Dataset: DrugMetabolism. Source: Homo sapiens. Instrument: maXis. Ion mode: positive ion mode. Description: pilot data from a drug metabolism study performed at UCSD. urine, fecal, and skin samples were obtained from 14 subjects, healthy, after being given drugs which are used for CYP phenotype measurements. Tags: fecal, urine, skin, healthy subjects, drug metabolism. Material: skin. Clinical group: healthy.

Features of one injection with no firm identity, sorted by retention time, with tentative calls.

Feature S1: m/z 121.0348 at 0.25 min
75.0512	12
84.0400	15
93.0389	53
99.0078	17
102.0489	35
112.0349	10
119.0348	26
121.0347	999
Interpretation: Precursor loses CO to 93.0389. No formula scored well. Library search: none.

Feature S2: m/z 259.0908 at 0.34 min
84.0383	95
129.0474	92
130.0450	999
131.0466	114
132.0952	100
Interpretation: The ion is C10H15N2O6+. Some main peaks are unassigned, so the spectrum may be mixed.

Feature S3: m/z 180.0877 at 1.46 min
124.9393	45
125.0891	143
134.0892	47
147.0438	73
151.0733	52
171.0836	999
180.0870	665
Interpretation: Best ion formula, uncertain: C6H14NO5+. May be an in-source fragment. Some main peaks are unassigned, so the spectrum may be mixed.

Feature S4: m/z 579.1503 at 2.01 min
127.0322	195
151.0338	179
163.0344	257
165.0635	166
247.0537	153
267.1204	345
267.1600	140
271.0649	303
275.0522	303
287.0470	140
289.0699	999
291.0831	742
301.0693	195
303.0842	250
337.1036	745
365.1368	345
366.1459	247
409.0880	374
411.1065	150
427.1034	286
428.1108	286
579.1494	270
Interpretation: Best ion formula, uncertain: C30H27O12+.
Peak formulas, by exact mass: 579.1494 C30H27O12+ (precursor); 427.1034 C22H19O9+; 411.1065 C22H19O8+; 409.0880 C22H17O8+; 365.1368 C22H21O5+; 337.1036 C20H17O5+; 303.0842 C16H15O6+; 301.0693 C16H13O6+; 291.0831 C15H15O6+; 289.0699 C15H13O6+; 275.0522 C14H11O6+; 271.0649 C8H15O10+; 267.1204 C14H19O5+

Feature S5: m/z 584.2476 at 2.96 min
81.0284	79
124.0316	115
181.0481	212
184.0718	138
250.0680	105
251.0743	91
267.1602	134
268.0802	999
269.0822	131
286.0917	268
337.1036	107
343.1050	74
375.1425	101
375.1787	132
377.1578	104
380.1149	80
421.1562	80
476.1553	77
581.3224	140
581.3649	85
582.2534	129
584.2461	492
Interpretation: Ion C31H38NO10+, likely [M+H]+ of C31H37NO10; structure open. A better scan would help confirm this.
Peak formulas, by exact mass: 584.2461 C31H38NO10+ (precursor); 476.1553 C23H26NO10+; 380.1149 C21H18NO6+; 377.1578 C20H25O7+; 375.1787 C21H27O6+; 375.1425 C20H23O7+; 337.1036 C20H17O5+; 286.0917 C12H16NO7+; 268.0802 C12H14NO6+; 251.0743 C9H15O8+; 250.0680 C12H12NO5+; 181.0481 C9H9O4+
Possible structures for C31H37NO10 [M+H]+ (probability): 0.16 O=C(OCC1OC(OC(CCc2ccc(O)cc2)CC(O)CCc2ccc(O)cc2)C(O)C(O)C1O)c1cccnc1 (in silico); 0.84 none of these

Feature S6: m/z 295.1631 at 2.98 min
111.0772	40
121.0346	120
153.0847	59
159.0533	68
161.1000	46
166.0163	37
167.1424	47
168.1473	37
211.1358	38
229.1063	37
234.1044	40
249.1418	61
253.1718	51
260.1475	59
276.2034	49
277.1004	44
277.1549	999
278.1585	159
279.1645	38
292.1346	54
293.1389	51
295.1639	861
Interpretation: Tentative formulas, best first: C15H23N2O4+ (46% of fragment height). If right, neutral C15H22N2O4, [M+H]+. Assuming C15H23N2O4+: fragments: 277.1549 C15H21N2O3+, 167.1424 C11H19O+, 159.0533 C9H7N2O+, 153.0847 C4H13N2O4+. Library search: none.

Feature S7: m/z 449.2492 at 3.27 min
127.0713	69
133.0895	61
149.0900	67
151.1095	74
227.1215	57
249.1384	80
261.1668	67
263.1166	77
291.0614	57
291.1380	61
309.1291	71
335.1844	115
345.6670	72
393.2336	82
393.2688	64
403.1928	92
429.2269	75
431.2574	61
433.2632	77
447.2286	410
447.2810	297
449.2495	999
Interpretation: Best ion formula, uncertain: C25H37O7+. A better scan would help confirm this.

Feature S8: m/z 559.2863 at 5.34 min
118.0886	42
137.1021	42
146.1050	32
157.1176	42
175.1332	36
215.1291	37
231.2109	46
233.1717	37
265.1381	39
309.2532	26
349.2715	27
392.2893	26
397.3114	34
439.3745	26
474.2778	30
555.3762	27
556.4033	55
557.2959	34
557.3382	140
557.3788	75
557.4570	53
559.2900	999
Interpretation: No formula scored well. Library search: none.

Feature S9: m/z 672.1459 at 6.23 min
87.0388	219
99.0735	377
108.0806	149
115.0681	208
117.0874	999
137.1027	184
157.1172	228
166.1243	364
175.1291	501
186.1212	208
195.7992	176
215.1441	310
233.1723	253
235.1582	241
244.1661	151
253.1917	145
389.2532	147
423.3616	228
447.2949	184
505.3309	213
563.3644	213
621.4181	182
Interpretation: Small ions: 108.0806 C7H10N+. No formula scored well. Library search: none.

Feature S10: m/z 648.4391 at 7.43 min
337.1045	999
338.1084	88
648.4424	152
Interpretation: Tentative formulas, best first: C37H63NO6P+ (78% of fragment height). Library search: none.
